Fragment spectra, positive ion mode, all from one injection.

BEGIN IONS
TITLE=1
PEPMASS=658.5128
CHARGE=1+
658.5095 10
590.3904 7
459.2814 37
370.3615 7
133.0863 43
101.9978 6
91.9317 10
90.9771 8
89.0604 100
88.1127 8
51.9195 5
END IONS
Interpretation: Likely formula C33H68O11 ([M+NH4]+, ion C33H72NO11+). Class: Organooxygen compounds. RT = 1098 s.
Peak formulas, by exact mass: 658.5095: precursor | 459.2814: C20H43O11+ | 133.0863: C6H13O3+ | 89.0604: C4H9O2+
Possible structures for C33H68O11 [M+NH4]+ (probability): C13-Alcohol-10-ethoxylate, CCCCCCCCCCCCCOCCOCCOCCOCCOCCOCCOCCOCCOCCOCCO, p=0.13 | CCCCCCCCCCCC(C)OCCOCCOCCOCCOCCOCCOCCOCCOCCOCCO, p=0.13 | CC(C)CCCCCCCCCCOCCOCCOCCOCCOCCOCCOCCOCCOCCOCCO, p=0.05 | not listed, p=0.69

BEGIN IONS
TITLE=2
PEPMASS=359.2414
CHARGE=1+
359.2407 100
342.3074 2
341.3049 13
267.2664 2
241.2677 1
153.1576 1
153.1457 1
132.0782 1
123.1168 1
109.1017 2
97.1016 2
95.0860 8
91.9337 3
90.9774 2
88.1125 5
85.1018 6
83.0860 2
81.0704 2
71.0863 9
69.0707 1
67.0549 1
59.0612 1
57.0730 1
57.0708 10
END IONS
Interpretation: Likely formula C17H36O6 ([M+Na]+, ion C17H36NaO6+). Another ion of the same compound would help confirm this. RT = 1099 s.
Peak formulas, by exact mass: 359.2407: precursor | 123.1168: C9H15+ | 109.1017: C8H13+ | 97.1016: C7H13+ | 95.0860: C7H11+ | 85.1018: C6H13+ | 83.0860: C6H11+ | 81.0704: C6H9+ | 71.0863: C5H11+ | 69.0707: C5H9+ | 67.0549: C5H7+ | 57.0708: C4H9+

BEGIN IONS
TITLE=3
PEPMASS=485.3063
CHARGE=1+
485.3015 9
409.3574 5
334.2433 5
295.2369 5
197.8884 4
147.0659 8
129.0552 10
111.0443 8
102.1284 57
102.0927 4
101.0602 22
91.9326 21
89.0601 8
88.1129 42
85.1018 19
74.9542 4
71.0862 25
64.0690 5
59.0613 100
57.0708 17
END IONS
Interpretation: Low-mass fragments fit 102.1284 C6H16N+, 89.0601 C4H9O2+, 88.1129 C5H14N+, 85.1018 C6H13+, 71.0862 C5H11+, 59.0613 C2H7N2+, 57.0708 C4H9+. No formula scored well. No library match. RT = 1099 s

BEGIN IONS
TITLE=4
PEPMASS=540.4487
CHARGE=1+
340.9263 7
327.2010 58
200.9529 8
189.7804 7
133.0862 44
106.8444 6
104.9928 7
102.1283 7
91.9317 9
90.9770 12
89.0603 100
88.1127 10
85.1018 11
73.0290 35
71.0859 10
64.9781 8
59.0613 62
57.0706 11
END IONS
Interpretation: Best ion formula, uncertain: C28H62NO8+. RT = 1106 s.
Peak formulas, by exact mass: 327.2010: C14H31O8+ | 85.1018: C6H13+ | 73.0290: C3H5O2+ | 71.0859: C5H11+ | 57.0706: C4H9+
Possible structures for C28H58O8 [M+NH4]+ (probability): CCCCCCCCCCCCCCOCCOCCOCCOCCOCCOCCOCCO, p=0.41 | not listed, p=0.59

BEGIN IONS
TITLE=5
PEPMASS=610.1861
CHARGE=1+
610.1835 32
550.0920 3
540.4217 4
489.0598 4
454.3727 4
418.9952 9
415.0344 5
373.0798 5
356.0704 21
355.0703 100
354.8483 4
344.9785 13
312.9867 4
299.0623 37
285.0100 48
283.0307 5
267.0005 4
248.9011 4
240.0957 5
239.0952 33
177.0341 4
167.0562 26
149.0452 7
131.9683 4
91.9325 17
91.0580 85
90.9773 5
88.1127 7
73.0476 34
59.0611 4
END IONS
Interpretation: Reads as siloxane background ion. RT = 1107 s

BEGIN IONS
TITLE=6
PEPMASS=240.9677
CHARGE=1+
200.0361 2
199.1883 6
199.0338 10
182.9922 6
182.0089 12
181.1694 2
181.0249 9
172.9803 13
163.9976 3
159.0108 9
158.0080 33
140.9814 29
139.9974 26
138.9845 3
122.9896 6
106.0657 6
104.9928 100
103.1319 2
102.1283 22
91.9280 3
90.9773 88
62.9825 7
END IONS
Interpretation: Reads as salt cluster ion (C4H5O6Na4+). RT = 1107 s

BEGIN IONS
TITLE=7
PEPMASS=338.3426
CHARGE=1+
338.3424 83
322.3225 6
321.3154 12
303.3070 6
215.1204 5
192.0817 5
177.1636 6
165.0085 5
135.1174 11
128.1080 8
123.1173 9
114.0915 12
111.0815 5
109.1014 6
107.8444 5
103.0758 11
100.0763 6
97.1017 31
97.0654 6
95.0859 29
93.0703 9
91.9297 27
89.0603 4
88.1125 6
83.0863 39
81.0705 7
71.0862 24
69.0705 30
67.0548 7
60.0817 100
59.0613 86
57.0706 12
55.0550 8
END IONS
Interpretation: Likely formula C22H43NO ([M+H]+, ion C22H44NO+). RT = 1113 s.
Peak formulas, by exact mass: 338.3424: precursor | 321.3154: C22H41O+ loss of NH3 | 303.3070: C22H39+ loss of H2O + NH3 | 177.1636: C13H21+ | 135.1174: C10H15+ | 128.1080: C7H14NO+ | 123.1173: C9H15+ | 114.0915: C6H12NO+ | 111.0815: C7H11O+ | 109.1014: C8H13+ | 100.0763: C5H10NO+ | 97.1017: C7H13+ | 97.0654: C6H9O+ | 95.0859: C7H11+ | 93.0703: C7H9+ | 88.1125: C5H14N+ | 83.0863: C6H11+ | 81.0705: C6H9+ | 71.0862: C5H11+ | 69.0705: C5H9+ | 67.0548: C5H7+ | 60.0817: C3H10N+ | 57.0706: C4H9+ | 55.0550: C4H7+

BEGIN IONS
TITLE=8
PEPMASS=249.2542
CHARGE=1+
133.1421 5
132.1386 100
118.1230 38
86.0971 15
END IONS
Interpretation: Low-mass fragments fit 132.1386 C7H18NO+, 118.1230 C6H16NO+. No formula scored well. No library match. RT = 1114 s

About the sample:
Source: Homo sapiens
MS platform: Q-Exactive
Preparation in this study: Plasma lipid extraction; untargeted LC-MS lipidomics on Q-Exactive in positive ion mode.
Method: positive mode LC-MS, Q-Exactive
Material: plasma
Clinical group: normal control
Project: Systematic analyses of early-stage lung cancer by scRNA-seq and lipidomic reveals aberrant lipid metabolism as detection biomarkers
